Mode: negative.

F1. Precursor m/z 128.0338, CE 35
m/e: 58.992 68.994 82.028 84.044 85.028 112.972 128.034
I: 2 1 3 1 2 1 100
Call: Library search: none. Formula: undetermined. Mass differences fit HNCO to 85.028, CO2 to 84.044, CH2O2 to 82.028. Observed at 11.6 min.

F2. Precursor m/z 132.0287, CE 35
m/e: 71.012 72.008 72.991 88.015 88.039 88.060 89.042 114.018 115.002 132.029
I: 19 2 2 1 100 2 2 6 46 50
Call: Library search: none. Formula: undetermined. Mass differences fit NH3 to 115.002, CO2 to 88.039. Observed at 11.6 min.

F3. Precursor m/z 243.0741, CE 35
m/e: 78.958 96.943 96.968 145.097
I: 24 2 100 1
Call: Ion formula probably C6H16N2O6P-. Much of the strong signal is not assigned to this ion. Observed at 11.8 min.

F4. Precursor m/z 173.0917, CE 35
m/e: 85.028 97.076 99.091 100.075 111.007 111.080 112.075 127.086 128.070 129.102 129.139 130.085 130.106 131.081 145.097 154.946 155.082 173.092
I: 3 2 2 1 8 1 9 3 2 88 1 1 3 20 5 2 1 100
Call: Ion formula probably C7H13N2O3-. The call may need more than this one scan. Observed at 11.8 min.

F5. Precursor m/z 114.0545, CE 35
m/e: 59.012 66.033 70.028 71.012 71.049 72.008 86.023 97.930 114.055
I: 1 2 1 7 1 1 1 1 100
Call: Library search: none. Formula: undetermined. Mass differences fit C2H4 to 86.023, C3H6 to 72.008, HNCO to 71.049. Observed at 11.9 min.

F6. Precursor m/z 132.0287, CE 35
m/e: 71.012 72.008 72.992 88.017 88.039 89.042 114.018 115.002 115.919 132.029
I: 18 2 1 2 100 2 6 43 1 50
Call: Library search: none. Formula: undetermined. Mass differences fit NH3 to 115.002, CO2 to 88.039. Small ions: 114.018 C4H4NO3-. Observed at 12.0 min.

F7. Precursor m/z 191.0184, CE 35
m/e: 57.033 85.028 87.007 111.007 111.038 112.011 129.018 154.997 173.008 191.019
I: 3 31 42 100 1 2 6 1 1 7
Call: Ion formula probably C6H7O7-. The call may need more than this one scan. Observed at 12.1 min.

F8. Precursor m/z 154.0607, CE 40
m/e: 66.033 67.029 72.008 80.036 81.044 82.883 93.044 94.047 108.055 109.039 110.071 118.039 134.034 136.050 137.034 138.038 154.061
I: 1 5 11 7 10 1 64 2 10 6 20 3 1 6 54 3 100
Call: Ion formula probably C6H8N3O2-. The call may need more than this one scan. Observed at 12.1 min.

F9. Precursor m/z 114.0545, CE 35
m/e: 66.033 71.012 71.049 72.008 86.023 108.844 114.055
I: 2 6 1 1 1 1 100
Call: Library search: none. Formula: undetermined. Mass differences fit C2H4 to 86.023, C3H6 to 72.008, HNCO to 71.049. Observed at 12.3 min.

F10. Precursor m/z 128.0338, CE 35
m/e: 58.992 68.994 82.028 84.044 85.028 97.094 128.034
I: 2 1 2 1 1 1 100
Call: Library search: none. Formula: undetermined. Mass differences fit HNCO to 85.028, CO2 to 84.044, CH2O2 to 82.028. Observed at 12.4 min.

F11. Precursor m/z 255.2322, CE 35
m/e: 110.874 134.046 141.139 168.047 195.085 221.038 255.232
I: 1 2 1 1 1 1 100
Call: Ion formula probably C16H31O2-. Observed at 12.5 min.

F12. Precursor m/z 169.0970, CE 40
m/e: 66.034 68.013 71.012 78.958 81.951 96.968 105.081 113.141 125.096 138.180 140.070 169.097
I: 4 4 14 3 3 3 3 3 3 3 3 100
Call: Ion formula probably C8H13N2O2-. The call may need more than this one scan. Observed at 12.5 min.

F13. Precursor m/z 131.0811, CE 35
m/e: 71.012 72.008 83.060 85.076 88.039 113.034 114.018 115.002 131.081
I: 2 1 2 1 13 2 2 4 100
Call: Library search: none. Formula: undetermined. Mass differences fit CH2O2 to 85.076. Small ions: 72.008 C2H2NO2-. Observed at 12.6 min.

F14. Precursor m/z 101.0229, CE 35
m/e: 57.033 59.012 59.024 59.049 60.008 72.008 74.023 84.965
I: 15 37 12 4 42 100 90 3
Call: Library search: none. Formula: undetermined. Mass differences fit C2H2O to 59.012. The spectrum may be mixed. Observed at 12.6 min.

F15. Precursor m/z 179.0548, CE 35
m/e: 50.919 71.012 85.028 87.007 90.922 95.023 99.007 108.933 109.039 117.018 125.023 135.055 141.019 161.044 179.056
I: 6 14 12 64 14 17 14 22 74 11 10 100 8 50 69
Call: The ion is C6H11O6-. Much of the strong signal is not assigned to this ion. Observed at 12.7 min.

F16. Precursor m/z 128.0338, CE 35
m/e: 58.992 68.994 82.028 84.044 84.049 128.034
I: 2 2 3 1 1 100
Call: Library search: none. Formula: undetermined. Mass differences fit CO2 to 84.044, CH2O2 to 82.028. Observed at 12.8 min.

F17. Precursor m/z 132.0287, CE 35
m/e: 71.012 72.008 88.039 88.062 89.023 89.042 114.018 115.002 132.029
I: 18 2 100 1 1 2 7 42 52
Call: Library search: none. Formula: undetermined. Mass differences fit NH3 to 115.002, CO2 to 88.039. Small ions: 114.018 C4H4NO3-. Observed at 12.8 min.

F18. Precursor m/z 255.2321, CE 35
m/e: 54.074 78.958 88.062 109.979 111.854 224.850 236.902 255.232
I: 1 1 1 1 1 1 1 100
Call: Ion formula probably C16H31O2-. Observed at 12.9 min.

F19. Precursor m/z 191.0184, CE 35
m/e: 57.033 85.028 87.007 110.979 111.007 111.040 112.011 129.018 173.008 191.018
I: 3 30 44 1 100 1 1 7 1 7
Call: Ion formula probably C6H7O7-. The call may need more than this one scan. Observed at 12.9 min.

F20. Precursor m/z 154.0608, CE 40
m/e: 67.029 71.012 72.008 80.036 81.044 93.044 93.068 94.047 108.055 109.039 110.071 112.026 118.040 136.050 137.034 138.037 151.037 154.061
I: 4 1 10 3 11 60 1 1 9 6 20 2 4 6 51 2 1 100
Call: The ion is C6H8N3O2-. A better scan would help confirm this. Observed at 13.0 min.

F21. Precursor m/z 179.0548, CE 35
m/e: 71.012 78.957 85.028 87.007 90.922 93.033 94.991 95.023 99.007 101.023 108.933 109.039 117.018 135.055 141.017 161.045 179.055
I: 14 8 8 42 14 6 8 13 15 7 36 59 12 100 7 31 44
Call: The ion is C6H11O6-. Much of the strong signal is not assigned to this ion. The spectrum may be mixed. Observed at 13.1 min.

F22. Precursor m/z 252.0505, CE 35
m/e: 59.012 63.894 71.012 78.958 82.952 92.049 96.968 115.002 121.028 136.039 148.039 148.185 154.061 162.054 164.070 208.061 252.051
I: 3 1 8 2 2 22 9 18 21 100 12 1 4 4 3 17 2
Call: Likely formula C11H11NO6 ([M-H]-, ion C11H10NO6-). Observed at 13.1 min.

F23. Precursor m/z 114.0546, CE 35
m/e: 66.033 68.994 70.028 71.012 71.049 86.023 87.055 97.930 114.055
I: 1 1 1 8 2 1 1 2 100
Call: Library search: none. Formula: undetermined. Mass differences fit C2H4 to 86.023, HNCO to 71.049. Observed at 13.2 min.

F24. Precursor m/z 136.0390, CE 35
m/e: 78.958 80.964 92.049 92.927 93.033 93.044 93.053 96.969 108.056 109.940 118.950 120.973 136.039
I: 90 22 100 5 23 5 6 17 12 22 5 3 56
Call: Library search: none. Formula: undetermined. Mass differences fit HNCO to 93.033, CO2 to 92.049. Observed at 13.3 min.

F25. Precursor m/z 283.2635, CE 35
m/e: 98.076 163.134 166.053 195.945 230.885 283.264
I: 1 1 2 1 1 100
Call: Ion formula probably C18H35O2-. Observed at 13.6 min.

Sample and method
Organism or sample type: Saccharomyces cerevisiae
Acquired on: Thermo Q Exactive Orbitrap
Material: yeast cells
Medium: yeast Synthetic Complete Medium
Extract: 80% methanol
Genotype: wild type
Project: A pathogenic role for histone H3 copper reductase activity in a yeast model of Friedreich’s Ataxia
